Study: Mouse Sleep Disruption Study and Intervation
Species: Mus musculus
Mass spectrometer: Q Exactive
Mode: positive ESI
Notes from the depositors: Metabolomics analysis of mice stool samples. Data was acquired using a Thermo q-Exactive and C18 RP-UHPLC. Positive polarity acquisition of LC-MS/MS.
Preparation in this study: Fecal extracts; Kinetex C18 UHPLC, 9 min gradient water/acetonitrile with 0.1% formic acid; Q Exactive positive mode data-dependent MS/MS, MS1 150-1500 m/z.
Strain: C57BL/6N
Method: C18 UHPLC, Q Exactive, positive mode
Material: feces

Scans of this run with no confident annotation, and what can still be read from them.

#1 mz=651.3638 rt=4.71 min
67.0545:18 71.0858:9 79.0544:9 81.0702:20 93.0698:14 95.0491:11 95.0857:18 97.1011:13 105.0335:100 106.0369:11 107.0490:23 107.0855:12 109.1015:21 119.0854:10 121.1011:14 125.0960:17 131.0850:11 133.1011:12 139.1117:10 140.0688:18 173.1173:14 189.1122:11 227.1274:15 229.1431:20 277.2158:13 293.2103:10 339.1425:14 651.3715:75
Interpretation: Fragments with one fitting formula: 133.1011 C10H13+, 131.0850 C10H11+, 121.1011 C9H13+, 119.0854 C9H11+, 109.1015 C8H13+, 107.0855 C8H11+, 97.1011 C7H13+, 95.0857 C7H11+, 93.0698 C7H9+, 81.0702 C6H9+, 79.0544 C6H7+, 71.0858 C5H11+, 67.0545 C5H7+. No confident formula. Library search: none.

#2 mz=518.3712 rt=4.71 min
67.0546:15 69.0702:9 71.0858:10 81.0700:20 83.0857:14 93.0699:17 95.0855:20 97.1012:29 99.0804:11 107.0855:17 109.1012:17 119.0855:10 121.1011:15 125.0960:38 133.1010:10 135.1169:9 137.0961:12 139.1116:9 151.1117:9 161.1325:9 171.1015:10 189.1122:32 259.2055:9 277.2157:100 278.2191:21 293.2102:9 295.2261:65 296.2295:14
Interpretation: Fragments with one fitting formula: 161.1325 C12H17+, 135.1169 C10H15+, 133.1010 C10H13+, 121.1011 C9H13+, 119.0855 C9H11+, 109.1012 C8H13+, 107.0855 C8H11+, 97.1012 C7H13+, 95.0855 C7H11+, 93.0699 C7H9+, 83.0857 C6H11+, 81.0700 C6H9+, 71.0858 C5H11+, 69.0702 C5H9+, 67.0546 C5H7+. No confident formula. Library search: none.

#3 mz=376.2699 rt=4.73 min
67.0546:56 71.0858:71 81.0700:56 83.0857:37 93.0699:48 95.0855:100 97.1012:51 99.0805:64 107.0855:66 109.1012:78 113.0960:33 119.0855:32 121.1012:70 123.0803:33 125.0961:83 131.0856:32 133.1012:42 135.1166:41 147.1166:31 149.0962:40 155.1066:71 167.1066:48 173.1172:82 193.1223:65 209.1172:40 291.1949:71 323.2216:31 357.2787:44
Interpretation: Formula candidates: C19H38NO6+ (96% of fragment height). Under C19H38NO6+: main product ions: 323.2216 C19H31O4+, 291.1949 C18H27O3+, 193.1223 C12H17O2+, 173.1172 C9H17O3+, 167.1066 C10H15O2+, 155.1066 C9H15O2+, 149.0962 C10H13O+, 147.1166 C11H15+, 135.1166 C10H15+, 133.1012 C10H13+, 131.0856 C10H11+, 125.0961 C8H13O+, 123.0803 C8H11O+, 121.1012 C9H13+, 119.0855 C9H11+, 113.0960 C7H13O+, 109.1012 C8H13+, 107.0855 C8H11+, 99.0805 C6H11O+, 97.1012 C7H13+, 95.0855 C7H11+, 93.0699 C7H9+, 83.0857 C6H11+, 81.0700 C6H9+, 71.0858 C5H11+, 67.0546 C5H7+. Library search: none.

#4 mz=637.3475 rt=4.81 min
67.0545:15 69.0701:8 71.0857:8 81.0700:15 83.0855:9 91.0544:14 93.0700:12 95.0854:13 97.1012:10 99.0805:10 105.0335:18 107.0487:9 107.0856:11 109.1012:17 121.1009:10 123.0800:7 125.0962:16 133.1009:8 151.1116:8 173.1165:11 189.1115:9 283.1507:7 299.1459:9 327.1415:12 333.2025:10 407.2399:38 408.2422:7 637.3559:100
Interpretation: Fragments with one fitting formula: 133.1009 C10H13+, 121.1009 C9H13+, 109.1012 C8H13+, 107.0856 C8H11+, 97.1012 C7H13+, 95.0854 C7H11+, 93.0700 C7H9+, 91.0544 C7H7+, 83.0855 C6H11+, 81.0700 C6H9+, 71.0857 C5H11+, 69.0701 C5H9+, 67.0545 C5H7+. Often a marker: 91.0544 (benzyl or tropylium); isomers are possible. No confident formula. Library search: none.

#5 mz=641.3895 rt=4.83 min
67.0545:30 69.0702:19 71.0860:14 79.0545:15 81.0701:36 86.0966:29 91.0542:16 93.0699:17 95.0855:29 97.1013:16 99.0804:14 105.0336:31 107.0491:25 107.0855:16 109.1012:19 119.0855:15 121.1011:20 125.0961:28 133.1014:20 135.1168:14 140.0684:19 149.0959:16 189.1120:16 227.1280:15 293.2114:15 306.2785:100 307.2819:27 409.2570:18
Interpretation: Fragments with one fitting formula: 135.1168 C10H15+, 133.1014 C10H13+, 121.1011 C9H13+, 119.0855 C9H11+, 109.1012 C8H13+, 107.0855 C8H11+, 97.1013 C7H13+, 95.0855 C7H11+, 93.0699 C7H9+, 91.0542 C7H7+, 86.0966 C5H12N+, 81.0701 C6H9+, 79.0545 C6H7+, 71.0860 C5H11+, 69.0702 C5H9+, 67.0545 C5H7+. Often a marker: 91.0542 (benzyl or tropylium), 86.0966 (leucine or isoleucine immonium); isomers are possible. No confident formula. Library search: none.

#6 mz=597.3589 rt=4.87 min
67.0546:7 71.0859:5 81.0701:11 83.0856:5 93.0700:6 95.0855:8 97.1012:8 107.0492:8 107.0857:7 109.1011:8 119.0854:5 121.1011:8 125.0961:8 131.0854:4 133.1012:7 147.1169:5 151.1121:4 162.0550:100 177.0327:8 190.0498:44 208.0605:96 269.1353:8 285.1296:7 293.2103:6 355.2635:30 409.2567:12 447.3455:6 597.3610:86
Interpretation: Fragments with one fitting formula: 133.1012 C10H13+, 121.1011 C9H13+, 109.1011 C8H13+, 107.0857 C8H11+, 97.1012 C7H13+, 95.0855 C7H11+, 93.0700 C7H9+, 83.0856 C6H11+, 81.0701 C6H9+, 67.0546 C5H7+. No confident formula. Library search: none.

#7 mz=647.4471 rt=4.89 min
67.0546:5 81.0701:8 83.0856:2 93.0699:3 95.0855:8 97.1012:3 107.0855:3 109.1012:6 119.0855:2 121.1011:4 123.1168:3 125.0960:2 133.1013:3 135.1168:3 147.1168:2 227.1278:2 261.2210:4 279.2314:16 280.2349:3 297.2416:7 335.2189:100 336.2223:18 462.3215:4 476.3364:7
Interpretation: Fragments with one fitting formula: 109.1012 C8H13+, 95.0855 C7H11+, 81.0701 C6H9+. No confident formula. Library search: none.

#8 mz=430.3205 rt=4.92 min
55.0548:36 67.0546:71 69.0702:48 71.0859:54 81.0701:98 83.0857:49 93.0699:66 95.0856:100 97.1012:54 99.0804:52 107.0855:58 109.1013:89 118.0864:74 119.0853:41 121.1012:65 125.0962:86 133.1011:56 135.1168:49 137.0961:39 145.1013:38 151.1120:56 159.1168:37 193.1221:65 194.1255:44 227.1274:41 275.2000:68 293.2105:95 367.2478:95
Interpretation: Fragments with one fitting formula: 159.1168 C12H15+, 151.1120 C10H15O+, 145.1013 C11H13+, 135.1168 C10H15+, 133.1011 C10H13+, 121.1012 C9H13+, 119.0853 C9H11+, 118.0864 C5H12NO2+, 109.1013 C8H13+, 107.0855 C8H11+, 97.1012 C7H13+, 95.0856 C7H11+, 93.0699 C7H9+, 83.0857 C6H11+, 81.0701 C6H9+, 71.0859 C5H11+, 69.0702 C5H9+, 67.0546 C5H7+, 55.0548 C4H7+. No confident formula. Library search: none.
